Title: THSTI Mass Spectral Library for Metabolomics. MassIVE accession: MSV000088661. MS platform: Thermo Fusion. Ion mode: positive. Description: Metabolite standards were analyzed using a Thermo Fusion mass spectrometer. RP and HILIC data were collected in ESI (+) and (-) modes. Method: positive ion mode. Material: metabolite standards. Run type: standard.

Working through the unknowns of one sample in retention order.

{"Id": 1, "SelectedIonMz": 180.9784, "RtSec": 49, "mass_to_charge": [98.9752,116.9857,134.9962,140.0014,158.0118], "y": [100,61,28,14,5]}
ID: Likely inorganic or metal-containing ion.

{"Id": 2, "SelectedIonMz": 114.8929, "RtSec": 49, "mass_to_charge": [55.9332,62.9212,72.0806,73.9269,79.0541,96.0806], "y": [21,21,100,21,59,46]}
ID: No formula scored well. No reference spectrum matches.

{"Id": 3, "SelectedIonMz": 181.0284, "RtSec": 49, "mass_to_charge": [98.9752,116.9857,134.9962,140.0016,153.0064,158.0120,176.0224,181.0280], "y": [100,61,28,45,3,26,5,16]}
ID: Reads as calcium adduct ion (CaC6H9N2O2+).

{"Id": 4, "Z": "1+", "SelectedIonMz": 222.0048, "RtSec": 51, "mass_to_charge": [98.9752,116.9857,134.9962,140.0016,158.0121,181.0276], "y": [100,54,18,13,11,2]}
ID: Reads as calcium adduct ion (CaC6H9NO4Na+).

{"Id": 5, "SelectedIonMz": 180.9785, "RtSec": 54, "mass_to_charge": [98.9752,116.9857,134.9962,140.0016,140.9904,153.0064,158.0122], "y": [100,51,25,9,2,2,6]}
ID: Likely inorganic or metal-containing ion.

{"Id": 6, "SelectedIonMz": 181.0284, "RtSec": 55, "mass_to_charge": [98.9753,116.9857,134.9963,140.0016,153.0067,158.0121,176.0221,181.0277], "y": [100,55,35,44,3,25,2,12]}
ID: Reads as calcium adduct ion (CaC6H9N2O2+).

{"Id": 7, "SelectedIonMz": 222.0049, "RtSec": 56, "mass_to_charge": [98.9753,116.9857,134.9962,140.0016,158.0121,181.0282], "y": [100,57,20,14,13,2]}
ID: Reads as calcium adduct ion (CaC6H9NO4Na+).

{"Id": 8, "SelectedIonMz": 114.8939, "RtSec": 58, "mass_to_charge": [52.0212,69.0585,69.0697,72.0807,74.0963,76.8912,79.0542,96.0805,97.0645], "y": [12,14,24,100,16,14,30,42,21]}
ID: No formula scored well. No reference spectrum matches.

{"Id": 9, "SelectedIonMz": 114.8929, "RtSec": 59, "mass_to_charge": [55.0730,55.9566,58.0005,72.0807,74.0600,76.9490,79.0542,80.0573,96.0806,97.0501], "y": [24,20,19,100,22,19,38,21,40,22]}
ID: No formula scored well. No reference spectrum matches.

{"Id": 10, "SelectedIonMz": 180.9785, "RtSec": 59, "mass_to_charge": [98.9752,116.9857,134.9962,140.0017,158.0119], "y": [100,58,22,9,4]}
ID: Likely inorganic or metal-containing ion.

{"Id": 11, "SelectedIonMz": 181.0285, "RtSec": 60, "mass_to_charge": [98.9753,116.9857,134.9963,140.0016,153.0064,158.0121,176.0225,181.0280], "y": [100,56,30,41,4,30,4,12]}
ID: Reads as calcium adduct ion (CaC6H9N2O2+).

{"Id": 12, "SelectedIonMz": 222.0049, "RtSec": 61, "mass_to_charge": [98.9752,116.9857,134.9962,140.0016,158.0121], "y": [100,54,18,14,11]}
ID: Reads as calcium adduct ion (CaC6H9NO4Na+).

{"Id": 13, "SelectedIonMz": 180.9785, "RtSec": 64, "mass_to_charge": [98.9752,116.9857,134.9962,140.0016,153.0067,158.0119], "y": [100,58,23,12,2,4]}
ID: Likely inorganic or metal-containing ion.

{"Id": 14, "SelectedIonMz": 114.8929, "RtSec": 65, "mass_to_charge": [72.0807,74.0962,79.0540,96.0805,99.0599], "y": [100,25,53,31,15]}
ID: No formula scored well. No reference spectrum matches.

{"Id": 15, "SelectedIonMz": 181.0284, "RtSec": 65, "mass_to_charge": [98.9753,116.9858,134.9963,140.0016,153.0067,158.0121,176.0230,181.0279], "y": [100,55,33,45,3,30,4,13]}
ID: Reads as calcium adduct ion (CaC6H9N2O2+).

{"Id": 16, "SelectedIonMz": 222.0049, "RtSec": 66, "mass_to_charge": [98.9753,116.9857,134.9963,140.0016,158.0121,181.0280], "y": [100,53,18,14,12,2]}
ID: Reads as calcium adduct ion (CaC6H9NO4Na+).
